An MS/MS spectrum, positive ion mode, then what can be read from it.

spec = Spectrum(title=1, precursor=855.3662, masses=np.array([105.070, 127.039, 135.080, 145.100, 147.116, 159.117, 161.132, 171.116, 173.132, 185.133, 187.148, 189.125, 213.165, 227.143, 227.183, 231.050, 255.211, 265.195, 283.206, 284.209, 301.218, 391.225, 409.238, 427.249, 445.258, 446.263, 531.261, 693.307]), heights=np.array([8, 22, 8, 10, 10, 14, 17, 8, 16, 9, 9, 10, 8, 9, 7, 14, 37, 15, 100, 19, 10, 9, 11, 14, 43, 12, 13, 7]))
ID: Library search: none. Formula: undetermined. Mass differences fit C12H20O10 to 531.261. Small ions: 173.132 C13H17+, 171.116 C13H15+, 161.132 C12H17+, 159.117 C12H15+, 105.070 C8H9+. Retention time: 4.7 min.

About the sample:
Organism listed for the study: Homo sapiens
Instrument: maXis
Study design: A foodomics reference dataset profiling metabolites of many foods, beverages, feces and plasma by untargeted LC-MS/MS. Each run is a different food item, so there is no designed comparison between conditions.
Material: chili.pepper
Method: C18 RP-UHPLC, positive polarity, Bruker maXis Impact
Extract: ethanol
Dataset: CIAO C18-LC-MS/MS Positive Polarity
